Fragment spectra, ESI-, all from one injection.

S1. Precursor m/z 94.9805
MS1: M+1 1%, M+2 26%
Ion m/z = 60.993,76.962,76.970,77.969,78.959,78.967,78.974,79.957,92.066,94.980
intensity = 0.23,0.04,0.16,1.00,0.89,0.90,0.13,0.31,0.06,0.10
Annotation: Likely inorganic or metal-containing ion. Confidence 0.80. Elutes at 28.5 min. Collision energy 77.

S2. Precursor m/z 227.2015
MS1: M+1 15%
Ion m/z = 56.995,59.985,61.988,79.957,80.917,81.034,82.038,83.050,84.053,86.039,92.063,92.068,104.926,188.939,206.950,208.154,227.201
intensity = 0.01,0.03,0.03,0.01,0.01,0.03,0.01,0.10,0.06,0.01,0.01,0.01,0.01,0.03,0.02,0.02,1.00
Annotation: Composition C14H27O2-; not identified further. Elutes at 28.5 min. Collision energy 77.

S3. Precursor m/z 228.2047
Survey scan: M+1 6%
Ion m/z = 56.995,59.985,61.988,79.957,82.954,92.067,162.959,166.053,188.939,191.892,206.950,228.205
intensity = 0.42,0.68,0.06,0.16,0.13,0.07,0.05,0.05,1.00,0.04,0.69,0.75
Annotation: Composition C14H27O2-; not identified further. The selected precursor is its M+1 isotope peak. Elutes at 28.5 min. Collision energy 77.

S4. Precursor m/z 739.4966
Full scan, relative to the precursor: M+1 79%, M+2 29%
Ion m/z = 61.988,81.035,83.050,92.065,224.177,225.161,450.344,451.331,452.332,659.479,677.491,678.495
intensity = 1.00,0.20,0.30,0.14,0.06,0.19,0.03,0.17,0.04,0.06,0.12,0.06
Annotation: Low-mass fragments fit 83.050 C5H7O-, 81.035 C5H5O-. Elutes at 28.7 min. Collision energy 77.

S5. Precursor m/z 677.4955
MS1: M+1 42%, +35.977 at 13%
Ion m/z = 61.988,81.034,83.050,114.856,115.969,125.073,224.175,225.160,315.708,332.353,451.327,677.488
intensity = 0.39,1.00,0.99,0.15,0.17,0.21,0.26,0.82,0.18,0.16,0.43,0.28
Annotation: Ion formula probably C36H65N6O6-. Confidence 0.81. Elutes at 28.7 min. Collision energy 77.

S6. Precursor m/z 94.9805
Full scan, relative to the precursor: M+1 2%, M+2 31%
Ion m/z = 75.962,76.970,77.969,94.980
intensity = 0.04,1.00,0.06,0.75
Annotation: Likely inorganic or metal-containing ion. This scan alone may not settle the call. Confidence 0.78. Elutes at 28.7 min. Collision energy 77.

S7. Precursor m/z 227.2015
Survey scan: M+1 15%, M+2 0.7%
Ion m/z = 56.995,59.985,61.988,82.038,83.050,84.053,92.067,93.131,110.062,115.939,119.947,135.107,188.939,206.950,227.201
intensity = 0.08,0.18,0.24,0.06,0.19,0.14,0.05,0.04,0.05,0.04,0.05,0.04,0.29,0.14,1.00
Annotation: Ion formula probably C14H27O2-. Elutes at 28.8 min. Collision energy 77.

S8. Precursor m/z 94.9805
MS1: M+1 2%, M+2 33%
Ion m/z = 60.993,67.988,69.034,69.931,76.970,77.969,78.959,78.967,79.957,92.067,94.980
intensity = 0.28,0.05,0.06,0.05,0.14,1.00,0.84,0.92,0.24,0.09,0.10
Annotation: Likely inorganic or metal-containing ion. Confidence 0.80. Elutes at 28.9 min. Collision energy 77.

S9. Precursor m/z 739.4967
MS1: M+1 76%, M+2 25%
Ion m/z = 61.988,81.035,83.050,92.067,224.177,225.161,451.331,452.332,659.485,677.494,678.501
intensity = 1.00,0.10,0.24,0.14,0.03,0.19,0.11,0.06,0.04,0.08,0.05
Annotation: Low-mass fragments fit 83.050 C5H7O-, 81.035 C5H5O-. Elutes at 29.0 min. Collision energy 77.

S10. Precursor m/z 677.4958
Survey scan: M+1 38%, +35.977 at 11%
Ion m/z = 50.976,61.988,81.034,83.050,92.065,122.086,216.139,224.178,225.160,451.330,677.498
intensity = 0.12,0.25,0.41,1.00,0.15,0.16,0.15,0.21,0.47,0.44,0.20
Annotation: Peaks explained: 225.160 C12H21N2O2-, 216.139 C14H18NO-, 83.050 C5H7O-, 81.034 C5H5O-. Ion formula probably C36H65N6O6-. Confidence 0.81. Elutes at 29.0 min. Collision energy 77.

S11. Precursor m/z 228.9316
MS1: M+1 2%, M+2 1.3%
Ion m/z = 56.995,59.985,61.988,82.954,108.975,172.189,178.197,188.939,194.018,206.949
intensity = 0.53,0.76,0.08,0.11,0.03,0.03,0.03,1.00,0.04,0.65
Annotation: Likely inorganic or metal-containing ion. Confidence 0.80. Elutes at 29.0 min. Collision energy 77.

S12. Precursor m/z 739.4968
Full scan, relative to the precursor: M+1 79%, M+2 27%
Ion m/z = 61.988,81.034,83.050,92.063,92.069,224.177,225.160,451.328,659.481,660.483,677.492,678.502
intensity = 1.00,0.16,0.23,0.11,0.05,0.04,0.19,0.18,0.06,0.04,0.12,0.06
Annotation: Low-mass fragments fit 83.050 C5H7O-, 81.034 C5H5O-. Elutes at 29.2 min. Collision energy 77.

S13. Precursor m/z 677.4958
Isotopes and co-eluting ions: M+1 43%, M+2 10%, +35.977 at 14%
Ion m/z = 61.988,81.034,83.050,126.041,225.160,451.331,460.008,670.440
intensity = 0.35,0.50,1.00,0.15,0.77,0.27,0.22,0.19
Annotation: Ion formula probably C36H65N6O6-. Confidence 0.81. Elutes at 29.2 min. Collision energy 77.

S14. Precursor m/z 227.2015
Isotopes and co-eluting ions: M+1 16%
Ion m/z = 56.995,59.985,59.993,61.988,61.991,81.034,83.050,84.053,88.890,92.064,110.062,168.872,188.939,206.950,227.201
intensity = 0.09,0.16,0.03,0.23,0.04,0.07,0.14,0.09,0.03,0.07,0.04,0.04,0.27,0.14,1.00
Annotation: Ion formula probably C14H27O2-. Elutes at 29.2 min. Collision energy 77.

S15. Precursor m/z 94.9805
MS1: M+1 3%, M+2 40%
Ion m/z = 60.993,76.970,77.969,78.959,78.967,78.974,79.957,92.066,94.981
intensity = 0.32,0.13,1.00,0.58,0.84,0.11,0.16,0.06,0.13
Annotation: Likely inorganic or metal-containing ion. Confidence 0.80. Elutes at 29.3 min. Collision energy 77.

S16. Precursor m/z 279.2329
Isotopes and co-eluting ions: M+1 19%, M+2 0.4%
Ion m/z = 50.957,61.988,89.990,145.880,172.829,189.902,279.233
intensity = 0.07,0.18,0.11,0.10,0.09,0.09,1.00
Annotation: Ion formula probably C18H31O2-. Elutes at 29.4 min. Collision energy 77.

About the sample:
Study organism: Mus musculus
MS platform: Thermo Q Exactive Orbitrap
Sample: chromatography: HILIC; Merck SeQuant ZIC-pHILIC (150 x 2.1mm,5um); material: Feces
Dataset: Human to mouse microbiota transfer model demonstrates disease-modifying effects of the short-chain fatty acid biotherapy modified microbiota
